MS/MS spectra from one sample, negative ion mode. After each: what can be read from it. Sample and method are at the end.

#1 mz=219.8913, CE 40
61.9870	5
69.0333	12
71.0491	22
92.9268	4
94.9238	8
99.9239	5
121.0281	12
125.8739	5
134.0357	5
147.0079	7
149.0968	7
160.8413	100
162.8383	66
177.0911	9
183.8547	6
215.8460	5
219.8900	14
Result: Reads as inorganic or metal-containing ion. Confidence 0.80. Eluted at 405 s.

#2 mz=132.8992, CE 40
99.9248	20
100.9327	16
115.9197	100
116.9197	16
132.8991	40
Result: Reads as inorganic or metal-containing ion. Confidence 0.80. The spectrum may be mixed. Eluted at 406 s.

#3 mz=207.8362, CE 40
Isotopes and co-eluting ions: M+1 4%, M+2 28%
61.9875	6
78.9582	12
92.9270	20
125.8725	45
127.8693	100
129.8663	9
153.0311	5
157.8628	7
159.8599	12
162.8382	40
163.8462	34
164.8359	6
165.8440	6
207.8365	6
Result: Reads as inorganic or metal-containing ion. Confidence 0.80. Eluted at 407 s.

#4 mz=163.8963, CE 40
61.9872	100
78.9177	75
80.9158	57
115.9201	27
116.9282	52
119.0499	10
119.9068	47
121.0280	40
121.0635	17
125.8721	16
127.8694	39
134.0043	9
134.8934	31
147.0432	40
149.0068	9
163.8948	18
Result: Reads as inorganic or metal-containing ion. Confidence 0.80. Eluted at 406 s.

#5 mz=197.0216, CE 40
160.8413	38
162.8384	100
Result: Reads as inorganic or metal-containing ion. Confidence 0.80. The spectrum may be mixed. Eluted at 406 s.

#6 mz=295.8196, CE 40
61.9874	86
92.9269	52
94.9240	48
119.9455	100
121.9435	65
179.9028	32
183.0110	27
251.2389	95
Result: Reads as inorganic or metal-containing ion. Confidence 0.80. Eluted at 406 s.

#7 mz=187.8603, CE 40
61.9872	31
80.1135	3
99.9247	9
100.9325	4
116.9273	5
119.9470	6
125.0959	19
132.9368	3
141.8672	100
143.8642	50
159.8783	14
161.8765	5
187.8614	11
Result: Reads as inorganic or metal-containing ion. Confidence 0.80. Eluted at 406 s.

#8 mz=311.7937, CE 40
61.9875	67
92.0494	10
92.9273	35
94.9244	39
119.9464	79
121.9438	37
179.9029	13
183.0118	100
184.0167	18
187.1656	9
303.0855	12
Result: Reads as inorganic or metal-containing ion. Confidence 0.80. Eluted at 406 s.

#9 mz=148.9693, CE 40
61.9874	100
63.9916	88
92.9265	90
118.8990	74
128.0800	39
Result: Reads as inorganic or metal-containing ion. Confidence 0.80. Eluted at 406 s.

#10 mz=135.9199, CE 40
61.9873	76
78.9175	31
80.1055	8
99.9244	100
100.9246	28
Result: Reads as inorganic or metal-containing ion. Confidence 0.80. The spectrum may be mixed. Eluted at 407 s.

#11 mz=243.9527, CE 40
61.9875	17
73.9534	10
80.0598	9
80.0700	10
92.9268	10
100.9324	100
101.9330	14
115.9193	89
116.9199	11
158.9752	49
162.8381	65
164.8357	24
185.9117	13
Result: Reads as inorganic or metal-containing ion. Confidence 0.80. Eluted at 405 s.

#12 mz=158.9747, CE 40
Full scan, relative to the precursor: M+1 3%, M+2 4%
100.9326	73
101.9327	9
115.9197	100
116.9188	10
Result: Reads as inorganic or metal-containing ion. Confidence 0.80. Eluted at 405 s.

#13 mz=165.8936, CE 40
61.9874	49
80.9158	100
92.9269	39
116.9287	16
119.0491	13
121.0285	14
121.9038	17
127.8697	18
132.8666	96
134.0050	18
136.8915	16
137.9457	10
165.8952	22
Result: Reads as inorganic or metal-containing ion. Confidence 0.80. Eluted at 406 s.

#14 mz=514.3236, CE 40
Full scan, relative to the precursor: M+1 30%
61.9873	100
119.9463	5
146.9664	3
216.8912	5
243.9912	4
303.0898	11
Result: Candidate ion formulas, none certain: C23H48NO11- (score 0.28, explains 62%). Eluted at 406 s.

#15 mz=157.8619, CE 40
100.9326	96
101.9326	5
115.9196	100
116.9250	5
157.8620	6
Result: Reads as inorganic or metal-containing ion. Confidence 0.80. Eluted at 406 s.

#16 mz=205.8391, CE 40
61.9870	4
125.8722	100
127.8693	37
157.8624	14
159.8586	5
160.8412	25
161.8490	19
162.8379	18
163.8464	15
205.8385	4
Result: Reads as inorganic or metal-containing ion. Confidence 0.80. Eluted at 406 s.

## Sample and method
Source: Homo sapiens
Acquired on: Thermo Orbitrap Exploris 120
Material: whole blood
Method: negative ion mode, C18
Sample: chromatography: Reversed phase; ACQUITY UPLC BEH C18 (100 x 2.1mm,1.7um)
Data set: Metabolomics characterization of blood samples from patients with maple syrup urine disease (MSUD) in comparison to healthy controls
